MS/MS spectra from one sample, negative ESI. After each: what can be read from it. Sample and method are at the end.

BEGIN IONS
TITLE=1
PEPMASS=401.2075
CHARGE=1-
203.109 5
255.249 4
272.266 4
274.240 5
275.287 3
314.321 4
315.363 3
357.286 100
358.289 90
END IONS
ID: Composition C22H29N2O5-; not identified further. This scan alone may not settle the call. Some main peaks are unassigned, so the spectrum may be mixed. It comes off at 4392 s. Collision energy 35.

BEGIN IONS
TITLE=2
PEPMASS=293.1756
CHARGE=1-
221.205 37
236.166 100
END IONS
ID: Ion formula probably C17H25O4-. Some main peaks are unassigned, so the spectrum may be mixed. It comes off at 4398 s. Collision energy 35.

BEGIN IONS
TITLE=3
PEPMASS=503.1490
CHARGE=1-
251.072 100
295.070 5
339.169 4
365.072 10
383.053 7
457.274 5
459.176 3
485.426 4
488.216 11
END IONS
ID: Possibly a dimer of the ion at 251.072. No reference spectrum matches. Ranked ion formulas (unconfirmed): C24H27N2O8S- (score 0.28, explains 55%). It comes off at 4399 s. Collision energy 35.

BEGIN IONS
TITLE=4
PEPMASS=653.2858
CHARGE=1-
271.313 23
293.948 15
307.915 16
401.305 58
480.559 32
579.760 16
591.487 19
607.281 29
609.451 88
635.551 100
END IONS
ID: Ion formula probably C38H41N2O8-. Some main peaks are unassigned, so the spectrum may be mixed. It comes off at 4400 s. Collision energy 35.

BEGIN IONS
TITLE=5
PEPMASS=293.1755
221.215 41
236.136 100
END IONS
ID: Ion formula probably C17H25O4-. This scan alone may not settle the call. Some main peaks are unassigned, so the spectrum may be mixed. It comes off at 4402 s. Collision energy 35.

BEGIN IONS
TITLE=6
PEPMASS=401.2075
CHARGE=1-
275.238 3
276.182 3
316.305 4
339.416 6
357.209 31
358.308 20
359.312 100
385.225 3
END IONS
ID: Composition C22H29N2O5-; not identified further. This scan alone may not settle the call. Some main peaks are unassigned, so the spectrum may be mixed. It comes off at 4405 s. Collision energy 35.

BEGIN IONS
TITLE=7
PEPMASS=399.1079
353.043 3
367.081 100 C20H15O7- (CH4O lost)
371.044 6
END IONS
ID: Ion formula probably C21H19O8-. It comes off at 4406 s. Collision energy 35.

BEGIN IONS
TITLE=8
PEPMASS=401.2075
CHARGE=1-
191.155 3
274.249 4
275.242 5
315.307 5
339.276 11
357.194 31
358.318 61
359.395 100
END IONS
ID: Composition C22H29N2O5-; not identified further. This scan alone may not settle the call. Some main peaks are unassigned, so the spectrum may be mixed. It comes off at 4408 s. Collision energy 35.

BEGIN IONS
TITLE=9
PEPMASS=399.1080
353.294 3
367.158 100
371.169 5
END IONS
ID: Ion formula probably C21H19O8-. Some main peaks are unassigned, so the spectrum may be mixed. It comes off at 4409 s. Collision energy 35.

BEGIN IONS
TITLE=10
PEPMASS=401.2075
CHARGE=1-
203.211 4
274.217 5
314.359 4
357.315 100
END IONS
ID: Composition C22H29N2O5-; not identified further. This scan alone may not settle the call. Some main peaks are unassigned, so the spectrum may be mixed. It comes off at 4411 s. Collision energy 35.

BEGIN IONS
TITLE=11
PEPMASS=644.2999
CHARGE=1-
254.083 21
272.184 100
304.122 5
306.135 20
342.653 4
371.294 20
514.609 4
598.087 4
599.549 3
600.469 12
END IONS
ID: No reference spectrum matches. No formula scored well. It comes off at 4412 s. Collision energy 35.

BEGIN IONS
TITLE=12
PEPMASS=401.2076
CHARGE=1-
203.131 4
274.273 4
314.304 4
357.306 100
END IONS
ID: Composition C22H29N2O5-; not identified further. This scan alone may not settle the call. Some main peaks are unassigned, so the spectrum may be mixed. It comes off at 4413 s. Collision energy 35.

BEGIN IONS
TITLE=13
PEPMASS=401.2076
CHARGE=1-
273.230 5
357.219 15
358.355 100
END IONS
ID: Composition C22H29N2O5-; not identified further. This scan alone may not settle the call. Some main peaks are unassigned, so the spectrum may be mixed. It comes off at 4414 s. Collision energy 35.

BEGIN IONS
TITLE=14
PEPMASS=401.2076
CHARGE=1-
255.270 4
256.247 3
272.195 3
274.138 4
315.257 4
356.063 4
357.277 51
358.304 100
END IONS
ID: Composition C22H29N2O5-; not identified further. This scan alone may not settle the call. Some main peaks are unassigned, so the spectrum may be mixed. It comes off at 4417 s. Collision energy 35.

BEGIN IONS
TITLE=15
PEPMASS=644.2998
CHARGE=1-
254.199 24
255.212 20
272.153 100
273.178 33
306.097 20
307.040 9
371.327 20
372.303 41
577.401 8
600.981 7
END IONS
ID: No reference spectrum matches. Ranked ion formulas (unconfirmed): C33H46N3O8S- (score 0.09, explains 72%). It comes off at 4421 s. Collision energy 35.

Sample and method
Listed for the study as a whole: Petroselinum crispum, blank sample
Mass spectrometer: LTQ-FT (Thermo Fisher Scientific)
This injection: organism: Petroselinum crispum; tissue: root; treatment: cultivation shelf grown; cultivar: Paramount
Study: LC-MS analysis of parsley
Accession: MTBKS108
